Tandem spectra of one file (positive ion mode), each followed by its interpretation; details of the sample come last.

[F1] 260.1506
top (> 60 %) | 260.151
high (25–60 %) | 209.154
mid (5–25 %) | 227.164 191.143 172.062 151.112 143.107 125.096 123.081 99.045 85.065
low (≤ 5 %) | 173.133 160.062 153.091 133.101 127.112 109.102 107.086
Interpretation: Tentative composition C12H22NO5+. This scan alone may not settle the call. Elutes at 156 s.

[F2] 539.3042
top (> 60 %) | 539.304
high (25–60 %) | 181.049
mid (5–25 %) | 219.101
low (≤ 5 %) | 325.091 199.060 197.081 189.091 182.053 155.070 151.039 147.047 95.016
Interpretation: [M+Na]+ of C23H48O12; best candidate, uncertain: COCCOCCOCCOCCOCCOCCOCCOCCOCCOCCOCCO. This ion alone may not settle the call. (p = 0.64). Elutes at 157 s.
Peaks: m/z 539.304 C23H48NaO12+ precursor; m/z 219.101 C13H15O3+; m/z 199.060 C9H11O5+; m/z 197.081 C10H13O4+; m/z 189.091 C12H13O2+; m/z 181.049 C9H9O4+; m/z 155.070 C8H11O3+; m/z 151.039 C8H7O3+

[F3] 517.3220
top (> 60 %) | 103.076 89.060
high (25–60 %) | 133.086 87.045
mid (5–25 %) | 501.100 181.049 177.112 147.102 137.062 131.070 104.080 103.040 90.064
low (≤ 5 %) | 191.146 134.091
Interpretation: [M+H]+ of C23H48O12; best candidate, uncertain: COCCOCCOCCOCCOCCOCCOCCOCCOCCOCCOCCO. (p = 0.68). Elutes at 157 s.
Structure candidates for C23H48O12 [M+H]+, most likely first: COCCOCCOCCOCCOCCOCCOCCOCCOCCOCCOCCO, p=0.68; not listed, p=0.32
Peaks: m/z 181.049 C9H9O4+; m/z 177.112 C8H17O4+; m/z 147.102 C7H15O3+; m/z 131.070 C6H11O3+; m/z 103.076 C5H11O2+; m/z 103.040 C4H7O3+; m/z 89.060 C4H9O2+; m/z 87.045 C4H7O2+

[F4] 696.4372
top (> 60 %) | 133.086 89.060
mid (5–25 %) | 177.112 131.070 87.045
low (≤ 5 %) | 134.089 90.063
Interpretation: [M+NH4]+ of C30H62O16, probably HO-PEG15-OH, OCCOCCOCCOCCOCCOCCOCCOCCOCCOCCOCCOCCOCCOCCOCCO. Class: Organooxygen compounds. (p = 0.89). Elutes at 157 s.
Structure candidates for C30H62O16 [M+NH4]+, most likely first: HO-PEG15-OH, OCCOCCOCCOCCOCCOCCOCCOCCOCCOCCOCCOCCOCCOCCOCCO, p=0.89; not listed, p=0.11
Peaks: m/z 177.112 C8H17O4+; m/z 131.070 C6H11O3+; m/z 89.060 C4H9O2+; m/z 87.045 C4H7O2+

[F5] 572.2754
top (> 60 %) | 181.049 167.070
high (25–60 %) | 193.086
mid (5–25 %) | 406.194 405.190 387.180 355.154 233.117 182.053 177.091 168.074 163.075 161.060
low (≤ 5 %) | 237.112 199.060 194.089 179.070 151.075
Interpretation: Ranked ion formulas (unconfirmed): C33H38N3O6+, score 0.13. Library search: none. Elutes at 160 s.

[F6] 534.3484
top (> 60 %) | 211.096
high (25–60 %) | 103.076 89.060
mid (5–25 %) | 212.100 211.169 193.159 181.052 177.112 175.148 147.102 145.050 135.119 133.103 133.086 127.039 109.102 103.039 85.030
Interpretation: [M+NH4]+ of C23H48O12; a weak lead is COCCOCCOCCOCCOCCOCCOCCOCCOCCOCCOCCO or something close to it. (p = 0.51). Elutes at 160 s.
Structure candidates for C23H48O12 [M+NH4]+, most likely first: COCCOCCOCCOCCOCCOCCOCCOCCOCCOCCOCCO, p=0.41; not listed, p=0.59
Peaks: m/z 211.169 C13H23O2+; m/z 211.096 C11H15O4+; m/z 193.159 C13H21O+; m/z 177.112 C8H17O4+; m/z 175.148 C13H19+; m/z 147.102 C7H15O3+; m/z 145.050 C6H9O4+; m/z 127.039 C6H7O3+; m/z 109.102 C8H13+; m/z 103.076 C5H11O2+; m/z 103.039 C4H7O3+; m/z 89.060 C4H9O2+

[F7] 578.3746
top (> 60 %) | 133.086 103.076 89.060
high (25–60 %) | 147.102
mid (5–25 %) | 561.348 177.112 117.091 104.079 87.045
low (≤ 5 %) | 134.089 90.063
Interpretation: [M+NH4]+ of C25H52O13, probably COCCOCCOCCOCCOCCOCCOCCOCCOCCOCCOCCOCCO. (p = 0.70). Elutes at 160 s.
Structure candidates for C25H52O13 [M+NH4]+, most likely first: COCCOCCOCCOCCOCCOCCOCCOCCOCCOCCOCCOCCO, p=0.70; not listed, p=0.30
Peaks: m/z 561.348 C25H53O13+; m/z 177.112 C8H17O4+; m/z 147.102 C7H15O3+; m/z 117.091 C6H13O2+; m/z 103.076 C5H11O2+; m/z 89.060 C4H9O2+; m/z 87.045 C4H7O2+

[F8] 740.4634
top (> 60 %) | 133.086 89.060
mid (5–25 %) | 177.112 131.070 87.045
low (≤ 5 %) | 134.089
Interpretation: [M+NH4]+ of C32H66O17, probably HO-PEG16-OH, OCCOCCOCCOCCOCCOCCOCCOCCOCCOCCOCCOCCOCCOCCOCCOCCO. (p = 0.84). Elutes at 161 s.
Structure candidates for C32H66O17 [M+NH4]+, most likely first: HO-PEG16-OH, OCCOCCOCCOCCOCCOCCOCCOCCOCCOCCOCCOCCOCCOCCOCCOCCO, p=0.84; not listed, p=0.16
Peaks: m/z 177.112 C8H17O4+; m/z 131.070 C6H11O3+; m/z 89.060 C4H9O2+; m/z 87.045 C4H7O2+

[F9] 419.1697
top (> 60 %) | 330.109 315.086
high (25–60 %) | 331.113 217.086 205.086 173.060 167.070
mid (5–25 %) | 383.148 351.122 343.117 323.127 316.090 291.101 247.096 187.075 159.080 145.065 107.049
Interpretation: Likely syringaresinol, COc1cc(C2OCC3C(c4cc(OC)c(O)c(OC)c4)OCC23)cc(OC)c1O or a close isomer (C22H26O8, [M+H]+). (p = 0.80). Elutes at 161 s.
Structure candidates for C22H26O8 [M+H]+, most likely first: syringaresinol, COc1cc(C2OCC3C(c4cc(OC)c(O)c(OC)c4)OCC23)cc(OC)c1O, p=0.46; not listed, p=0.54
Peaks: m/z 383.148 C22H23O6+; m/z 351.122 C21H19O5+; m/z 343.117 C19H19O6+; m/z 330.109 C18H18O6+•; m/z 323.127 C20H19O4+; m/z 315.086 C17H15O6+; m/z 291.101 C19H15O3+; m/z 247.096 C14H15O4+; m/z 217.086 C13H13O3+; m/z 205.086 C12H13O3+; m/z 187.075 C12H11O2+; m/z 173.060 C11H9O2+; m/z 167.070 C9H11O3+; m/z 159.080 C11H11O+; m/z 145.065 C10H9O+; m/z 107.049 C7H7O+

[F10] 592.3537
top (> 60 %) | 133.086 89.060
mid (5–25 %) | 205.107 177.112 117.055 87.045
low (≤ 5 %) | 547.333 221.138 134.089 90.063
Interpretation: C25H54NO14+; most likely C25H50O14 as [M+NH4]+. No structure assigned. Class: Carboxylic acids and derivatives. (p = 0.85). Elutes at 162 s.
Structure candidates for C25H50O14 [M+NH4]+, most likely first: O=C(O)CCOCCOCCOCCOCCOCCOCCOCCOCCOCCOCCOCCO, p=0.13; O=COCCOCCOCCOCCOCCOCCOCCOCCOCCOCCOCCOCCO (in silico), p=0.12; COC(=O)COCCOCCOCCOCCOCCOCCOCCOCCOCCOCCOCCO, p=0.09; not listed, p=0.66
Peaks: m/z 547.333 C24H51O13+; m/z 221.138 C10H21O5+; m/z 205.107 C9H17O5+; m/z 177.112 C8H17O4+; m/z 117.055 C5H9O3+; m/z 89.060 C4H9O2+; m/z 87.045 C4H7O2+

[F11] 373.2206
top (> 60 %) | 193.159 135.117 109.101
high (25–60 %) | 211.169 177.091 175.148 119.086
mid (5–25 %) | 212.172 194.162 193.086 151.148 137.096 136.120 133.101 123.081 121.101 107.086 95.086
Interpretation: C19H33O7+; most likely C19H32O7 as [M+H]+. No structure assigned. Class: Fatty Acyls. (p = 0.97). Elutes at 164 s.
Structure candidates for C19H32O7 [M+H]+, most likely first: CC1=CC(=O)CC(C)(C)C1CCC(C)OC1OC(CO)C(O)C(O)C1O, p=0.12; not listed, p=0.88
Peaks: m/z 211.169 C13H23O2+; m/z 193.159 C13H21O+; m/z 193.086 C11H13O3+; m/z 177.091 C11H13O2+; m/z 175.148 C13H19+; m/z 151.148 C11H19+; m/z 137.096 C9H13O+; m/z 135.117 C10H15+; m/z 123.081 C8H11O+; m/z 121.101 C9H13+; m/z 119.086 C9H11+; m/z 109.101 C8H13+; m/z 107.086 C8H11+; m/z 95.086 C7H11+

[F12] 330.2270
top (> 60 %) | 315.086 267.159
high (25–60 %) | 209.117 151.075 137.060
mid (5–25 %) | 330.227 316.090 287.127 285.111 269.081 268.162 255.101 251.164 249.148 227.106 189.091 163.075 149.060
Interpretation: C17H32NO5+; most likely C17H28O5 as [M+NH4]+. No structure assigned. Elutes at 164 s.

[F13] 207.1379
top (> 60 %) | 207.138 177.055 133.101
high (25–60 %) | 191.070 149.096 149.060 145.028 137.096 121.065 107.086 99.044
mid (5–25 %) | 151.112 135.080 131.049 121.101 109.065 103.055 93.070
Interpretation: Composition C13H19O2+; not identified further. (p = 0.99). Elutes at 164 s.
Peaks: m/z 207.138 C13H19O2+ precursor; m/z 151.112 C10H15O+; m/z 149.096 C10H13O+; m/z 149.060 C9H9O2+; m/z 137.096 C9H13O+; m/z 135.080 C9H11O+; m/z 121.101 C9H13+; m/z 121.065 C8H9O+; m/z 109.065 C7H9O+; m/z 107.086 C8H11+; m/z 103.055 C8H7+; m/z 99.044 C5H7O2+; m/z 93.070 C7H9+

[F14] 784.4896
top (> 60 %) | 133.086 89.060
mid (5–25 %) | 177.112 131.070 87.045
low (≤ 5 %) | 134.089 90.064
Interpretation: [M+NH4]+ of C34H70O18, probably HO-PEG17-OH, OCCOCCOCCOCCOCCOCCOCCOCCOCCOCCOCCOCCOCCOCCOCCOCCOCCO. (p = 0.87). Elutes at 164 s.
Structure candidates for C34H70O18 [M+NH4]+, most likely first: HO-PEG17-OH, OCCOCCOCCOCCOCCOCCOCCOCCOCCOCCOCCOCCOCCOCCOCCOCCOCCO, p=0.87; not listed, p=0.13
Peaks: m/z 177.112 C8H17O4+; m/z 131.070 C6H11O3+; m/z 89.060 C4H9O2+; m/z 87.045 C4H7O2+

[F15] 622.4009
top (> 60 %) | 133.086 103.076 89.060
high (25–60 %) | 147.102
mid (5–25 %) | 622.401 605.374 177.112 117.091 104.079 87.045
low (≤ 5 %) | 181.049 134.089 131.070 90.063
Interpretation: [M+NH4]+ of C27H56O14; best candidate, uncertain: COCCOCCOCCOCCOCCOCCOCCOCCOCCOCCOCCOCCOCCO. Class: Organooxygen compounds. (p = 0.65). Elutes at 165 s.
Structure candidates for C27H56O14 [M+NH4]+, most likely first: COCCOCCOCCOCCOCCOCCOCCOCCOCCOCCOCCOCCOCCO, p=0.65; not listed, p=0.35
Peaks: m/z 622.401 C27H60NO14+ precursor; m/z 605.374 C27H57O14+; m/z 181.049 C9H9O4+; m/z 177.112 C8H17O4+; m/z 147.102 C7H15O3+; m/z 131.070 C6H11O3+; m/z 117.091 C6H13O2+; m/z 103.076 C5H11O2+; m/z 89.060 C4H9O2+; m/z 87.045 C4H7O2+

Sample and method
Source given for the study: environmental samples
MS platform: Q-Exactive
Preparation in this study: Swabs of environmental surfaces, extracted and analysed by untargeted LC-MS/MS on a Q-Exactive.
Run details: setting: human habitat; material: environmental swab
Data set: MS Human Habitat Group 2
MassIVE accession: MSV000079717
